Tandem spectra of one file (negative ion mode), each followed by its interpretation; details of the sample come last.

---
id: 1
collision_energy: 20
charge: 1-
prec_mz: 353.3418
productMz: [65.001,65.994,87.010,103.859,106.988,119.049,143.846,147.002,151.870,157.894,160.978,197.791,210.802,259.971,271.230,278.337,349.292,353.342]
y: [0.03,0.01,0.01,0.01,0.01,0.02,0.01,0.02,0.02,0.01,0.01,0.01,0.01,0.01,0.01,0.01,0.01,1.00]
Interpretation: Best ion formula, uncertain: C23H45O2-. RT = 6.5 min

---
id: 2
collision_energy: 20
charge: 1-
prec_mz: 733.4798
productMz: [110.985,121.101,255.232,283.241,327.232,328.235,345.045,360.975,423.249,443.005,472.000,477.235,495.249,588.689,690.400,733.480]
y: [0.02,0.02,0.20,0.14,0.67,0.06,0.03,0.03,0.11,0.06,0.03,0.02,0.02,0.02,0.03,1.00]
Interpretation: Likely formula C42H71O8P ([M-H]-, ion C42H70O8P-). Likely class: Glycerophospholipids. RT = 6.5 min.
Annotated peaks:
255.232 C16H31O2-
283.241 C21H31-
327.232 C22H31O2-
733.480 C42H70O8P- precursor
Ranked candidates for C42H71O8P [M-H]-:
CCC=CCC=CCC=CCC=CCC=CCC=CCCC(=O)OC(COC(=O)CCCCCCCCCCCCCC)COP(=O)(O)OCC, p=0.20
CCC=CCC=CCC=CCCCCCCCC(=O)OCC(COP(=O)(O)OCCC)OC(=O)CCCCCCCC=CCC=CCC=CCC, p=0.09
CCC=CCC=CCC=CCC=CCC=CCC=CCCC(=O)OC(COC(=O)CCCCCCCCCCCCCCC)COP(=O)(O)OC, p=0.09
not listed, p=0.62

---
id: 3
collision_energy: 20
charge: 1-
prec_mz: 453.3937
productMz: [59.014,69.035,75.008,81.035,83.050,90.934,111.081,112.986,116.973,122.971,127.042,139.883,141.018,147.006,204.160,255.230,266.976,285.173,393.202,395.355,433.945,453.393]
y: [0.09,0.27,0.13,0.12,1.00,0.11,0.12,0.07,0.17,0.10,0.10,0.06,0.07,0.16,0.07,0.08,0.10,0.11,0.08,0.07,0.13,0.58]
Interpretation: Best ion formula, uncertain: C28H53O4-. Likely class: Fatty Acyls. RT = 6.5 min.
Annotated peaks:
59.014 C2H3O2-
69.035 C4H5O-
75.008 C2H3O3-
83.050 C5H7O-
111.081 C7H11O-
453.393 C28H53O4- precursor

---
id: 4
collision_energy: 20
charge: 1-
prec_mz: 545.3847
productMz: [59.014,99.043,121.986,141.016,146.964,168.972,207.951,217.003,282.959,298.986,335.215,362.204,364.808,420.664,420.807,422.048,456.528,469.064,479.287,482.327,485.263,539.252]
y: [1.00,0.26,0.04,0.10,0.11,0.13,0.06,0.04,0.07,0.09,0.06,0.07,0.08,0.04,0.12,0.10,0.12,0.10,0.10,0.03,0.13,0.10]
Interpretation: Best ion formula, uncertain: C33H53O6-. Some main peaks are unassigned, so the spectrum may be mixed. RT = 6.7 min

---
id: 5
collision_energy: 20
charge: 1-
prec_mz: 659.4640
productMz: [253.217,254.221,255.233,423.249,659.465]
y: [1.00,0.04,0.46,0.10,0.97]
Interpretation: Likely formula C36H69O8P ([M-H]-, ion C36H68O8P-). Likely class: Glycerophospholipids. RT = 6.7 min.
Annotated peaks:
253.217 C16H29O2-
255.233 C16H31O2-
423.249 C20H40O7P-
659.465 C36H68O8P- precursor
Ranked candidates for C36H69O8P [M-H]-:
CCCCC=CCCCCCCCCCC(=O)OC(COC(=O)CCCCCCCCCCCCCCC)COP(=O)(O)OC, p=0.29
not listed, p=0.71

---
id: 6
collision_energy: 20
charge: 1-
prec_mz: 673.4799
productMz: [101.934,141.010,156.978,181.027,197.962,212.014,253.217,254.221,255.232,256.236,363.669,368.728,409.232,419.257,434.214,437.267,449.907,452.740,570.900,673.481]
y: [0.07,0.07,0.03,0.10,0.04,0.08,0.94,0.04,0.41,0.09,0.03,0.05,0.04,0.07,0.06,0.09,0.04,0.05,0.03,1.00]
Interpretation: Likely the lipid PA 34:1 (C37H71O8P, [M-H]-). RT = 6.8 min.
Annotated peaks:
181.027 C5H10O5P-
253.217 C16H29O2-
255.232 C16H31O2-
419.257 C21H40O6P-
437.267 C21H42O7P-
673.481 C37H70O8P- precursor

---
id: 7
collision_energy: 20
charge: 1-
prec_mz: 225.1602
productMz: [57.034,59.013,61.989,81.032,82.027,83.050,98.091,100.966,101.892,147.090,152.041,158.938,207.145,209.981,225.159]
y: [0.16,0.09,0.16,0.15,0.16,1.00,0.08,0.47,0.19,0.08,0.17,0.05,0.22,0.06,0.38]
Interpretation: Ion formula C12H21N2O2-; adduct and structure open. RT = 6.9 min

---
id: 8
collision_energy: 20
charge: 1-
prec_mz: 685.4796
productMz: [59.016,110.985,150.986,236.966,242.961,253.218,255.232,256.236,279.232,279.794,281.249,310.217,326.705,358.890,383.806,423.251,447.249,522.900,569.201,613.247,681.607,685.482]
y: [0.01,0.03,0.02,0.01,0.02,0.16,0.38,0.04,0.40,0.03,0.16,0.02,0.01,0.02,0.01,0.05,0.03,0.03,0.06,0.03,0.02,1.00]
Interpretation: Likely formula C38H71O8P ([M-H]-, ion C38H70O8P-). Likely class: Glycerophospholipids. This scan alone may not settle the call. RT = 6.9 min.
Annotated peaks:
110.985 CH4O4P-
255.232 C16H31O2-
279.232 C18H31O2-
281.249 C18H33O2-
423.251 C20H40O7P-
447.249 C22H40O7P-
685.482 C38H70O8P- precursor
Ranked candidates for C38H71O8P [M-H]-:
CCCCC=CCCCCCCCCCC(=O)OC(COC(=O)CCCCCCCCCC=CCCCCCC)COP(=O)(O)OC, p=0.16
CCCCCC=CCC=CCCCCCCCC(=O)OC(COC(=O)CCCCCCCCCCCCCCC)COP(=O)(O)OC, p=0.16
CCCCCCC=CCCCCCCCC(=O)OCC(COP(=O)(O)OC)OC(=O)CCCCCCCC=CCCCCCCCC, p=0.09
not listed, p=0.59

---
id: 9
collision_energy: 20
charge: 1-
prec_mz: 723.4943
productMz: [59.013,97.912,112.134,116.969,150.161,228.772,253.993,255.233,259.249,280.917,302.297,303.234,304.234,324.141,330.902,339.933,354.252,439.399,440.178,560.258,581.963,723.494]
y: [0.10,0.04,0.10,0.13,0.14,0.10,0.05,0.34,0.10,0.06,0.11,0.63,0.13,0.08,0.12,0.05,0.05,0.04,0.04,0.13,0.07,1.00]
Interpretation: Likely formula C41H73O8P ([M-H]-, ion C41H72O8P-). Likely class: Glycerophospholipids. RT = 7.0 min.
Annotated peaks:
59.013 C2H3O2-
255.233 C16H31O2-
302.297 C22H38-•
303.234 C20H31O2-
723.494 C41H72O8P- precursor
Ranked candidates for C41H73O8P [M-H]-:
CCCCCC=CCC=CCC=CCC=CCCCC(=O)OC(COC(=O)CCCCCCCCCCCCCCC)COP(=O)(O)OCC, p=0.20
CCC=CCC=CCC=CCC=CCCCCCCC(=O)OC(COC(=O)CCCCCCCCCCCCCCCC)COP(=O)(O)OC, p=0.08
not listed, p=0.72

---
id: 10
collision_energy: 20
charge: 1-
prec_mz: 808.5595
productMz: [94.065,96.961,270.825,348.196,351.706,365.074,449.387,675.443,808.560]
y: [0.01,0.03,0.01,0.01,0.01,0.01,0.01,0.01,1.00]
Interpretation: Best ion formula, uncertain: C42H82NO11S-. RT = 7.1 min

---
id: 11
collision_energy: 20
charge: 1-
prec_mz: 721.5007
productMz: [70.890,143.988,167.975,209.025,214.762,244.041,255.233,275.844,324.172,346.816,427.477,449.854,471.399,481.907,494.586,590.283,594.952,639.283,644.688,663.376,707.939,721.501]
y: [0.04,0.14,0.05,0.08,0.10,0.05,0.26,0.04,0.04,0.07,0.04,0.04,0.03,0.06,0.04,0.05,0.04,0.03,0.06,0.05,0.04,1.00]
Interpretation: Best ion formula, uncertain: C38H74O10P-. RT = 7.1 min

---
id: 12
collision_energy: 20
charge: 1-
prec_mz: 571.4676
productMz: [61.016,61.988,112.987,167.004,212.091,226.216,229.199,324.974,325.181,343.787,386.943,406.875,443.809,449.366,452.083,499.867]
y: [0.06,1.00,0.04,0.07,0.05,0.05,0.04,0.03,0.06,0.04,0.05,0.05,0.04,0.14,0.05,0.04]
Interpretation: Candidate ion formulas, none certain: C32H63N2O6- 0.12. RT = 7.1 min

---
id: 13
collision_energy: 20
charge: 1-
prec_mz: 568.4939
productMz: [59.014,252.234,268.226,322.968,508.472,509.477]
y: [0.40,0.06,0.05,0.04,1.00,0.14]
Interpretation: Best ion formula, uncertain: C34H66NO5-. This scan alone may not settle the call. RT = 7.1 min.
Annotated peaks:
59.014 C2H3O2-
252.234 C16H30NO-
508.472 C32H62NO3- loss of C2H4O2

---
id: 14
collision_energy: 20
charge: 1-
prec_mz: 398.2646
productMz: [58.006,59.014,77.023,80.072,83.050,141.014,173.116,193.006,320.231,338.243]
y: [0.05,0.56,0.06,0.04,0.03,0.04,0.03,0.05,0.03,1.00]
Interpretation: Candidate ion formulas, none certain: C20H36N3O5- 0.55. Under C20H36N3O5-: peaks explained: 338.243 C18H32N3O3-, 59.014 C2H3O2-. Losses from the precursor: C2H4O2 to 338.243. RT = 7.2 min

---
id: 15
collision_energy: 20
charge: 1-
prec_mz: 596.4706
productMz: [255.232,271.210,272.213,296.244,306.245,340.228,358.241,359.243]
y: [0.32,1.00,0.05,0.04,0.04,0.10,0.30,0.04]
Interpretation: Tentatively 2-(hexadecanoylamino)-3-hexadecanoylsulfanylpropanoic acid, CCCCCCCCCCCCCCCC(=O)NC(CSC(=O)CCCCCCCCCCCCCCC)C(=O)O or a related isomer (C35H67NO4S, [M-H]-). Likely class: Carboxylic acids and derivatives. RT = 7.3 min.
Annotated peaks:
255.232 C16H31O2-
271.210 C16H31OS-
358.241 C19H36NO3S-
Ranked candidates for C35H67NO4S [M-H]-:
2-(hexadecanoylamino)-3-hexadecanoylsulfanylpropanoic acid, CCCCCCCCCCCCCCCC(=O)NC(CSC(=O)CCCCCCCCCCCCCCC)C(=O)O, p=0.53
not listed, p=0.47

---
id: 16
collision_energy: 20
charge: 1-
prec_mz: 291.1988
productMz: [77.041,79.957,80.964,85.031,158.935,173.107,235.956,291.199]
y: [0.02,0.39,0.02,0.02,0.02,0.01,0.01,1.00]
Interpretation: Candidate ion formulas, none certain: C15H31O3S- 0.14. RT = 7.3 min

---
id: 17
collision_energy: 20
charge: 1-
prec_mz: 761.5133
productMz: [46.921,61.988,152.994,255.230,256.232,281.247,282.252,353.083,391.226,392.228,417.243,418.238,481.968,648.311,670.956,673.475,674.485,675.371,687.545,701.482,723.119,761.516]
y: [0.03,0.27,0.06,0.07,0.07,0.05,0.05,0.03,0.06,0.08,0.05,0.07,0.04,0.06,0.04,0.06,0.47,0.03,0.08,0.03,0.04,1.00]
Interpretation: Ion formula C40H75NO10P-; adduct and structure open. The selected precursor is its M+1 isotope peak. RT = 7.4 min

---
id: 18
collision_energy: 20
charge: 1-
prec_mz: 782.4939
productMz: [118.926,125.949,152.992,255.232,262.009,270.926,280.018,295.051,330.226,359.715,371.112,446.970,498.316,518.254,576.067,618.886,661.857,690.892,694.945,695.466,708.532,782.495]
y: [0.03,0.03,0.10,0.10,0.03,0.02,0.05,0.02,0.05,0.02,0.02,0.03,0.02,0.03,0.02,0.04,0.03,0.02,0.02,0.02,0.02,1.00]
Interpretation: Ion formula C40H74NNaO10P-; adduct and structure open. This ion alone may not settle the call. RT = 7.4 min

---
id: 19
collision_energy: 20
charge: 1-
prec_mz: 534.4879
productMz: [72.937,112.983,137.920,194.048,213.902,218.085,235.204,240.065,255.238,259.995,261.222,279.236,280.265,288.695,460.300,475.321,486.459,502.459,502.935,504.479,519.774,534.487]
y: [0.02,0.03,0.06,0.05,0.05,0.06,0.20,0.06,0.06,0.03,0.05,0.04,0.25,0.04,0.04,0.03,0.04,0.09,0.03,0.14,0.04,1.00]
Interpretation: Likely formula C34H65NO3 ([M-H]-, ion C34H64NO3-). RT = 7.4 min

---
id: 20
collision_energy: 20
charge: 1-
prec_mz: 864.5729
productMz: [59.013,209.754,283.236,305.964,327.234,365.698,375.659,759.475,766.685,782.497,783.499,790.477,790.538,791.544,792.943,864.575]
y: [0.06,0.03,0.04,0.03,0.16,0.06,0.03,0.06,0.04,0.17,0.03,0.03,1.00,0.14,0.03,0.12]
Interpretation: Best ion formula, uncertain: C48H83NO10P-. RT = 7.4 min.
Annotated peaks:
59.013 C2H3O2-
782.497 C42H73NO10P- loss of C6H10
790.538 C45H77NO8P- loss of C3H6O2
791.544 C45H78NO8P-•
864.575 C48H83NO10P- precursor

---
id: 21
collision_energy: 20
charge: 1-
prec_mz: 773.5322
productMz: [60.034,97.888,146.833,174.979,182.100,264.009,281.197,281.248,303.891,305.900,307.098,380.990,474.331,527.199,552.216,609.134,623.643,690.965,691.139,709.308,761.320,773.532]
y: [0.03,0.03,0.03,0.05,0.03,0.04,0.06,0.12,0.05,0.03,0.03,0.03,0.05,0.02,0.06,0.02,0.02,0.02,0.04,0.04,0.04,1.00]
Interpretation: Best ion formula, uncertain: C42H78O10P-. RT = 7.5 min

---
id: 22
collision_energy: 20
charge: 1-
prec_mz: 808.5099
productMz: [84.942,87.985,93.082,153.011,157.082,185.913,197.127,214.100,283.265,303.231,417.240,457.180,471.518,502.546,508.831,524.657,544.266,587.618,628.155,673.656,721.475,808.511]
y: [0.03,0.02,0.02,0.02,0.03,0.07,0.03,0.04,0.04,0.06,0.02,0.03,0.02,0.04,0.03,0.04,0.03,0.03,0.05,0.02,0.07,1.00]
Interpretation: Ion formula C42H76NNaO10P-; adduct and structure open. This ion alone may not settle the call. RT = 7.6 min

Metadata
Organism listed for the study: Mesocricetus auratus
Acquired on: Agilent 6545 QTOF
Sample metadata: chromatography: Reversed phase; Agilent InfinityLab Poroshell 120 EC-C18 (100 x 3mm,2.7um); material: Brain
Project: Advanced Lipidomics Using UHPLC-ESI-QTOF-MS/MS Reveals Novel Lipids in Hibernating Syrian Hamsters
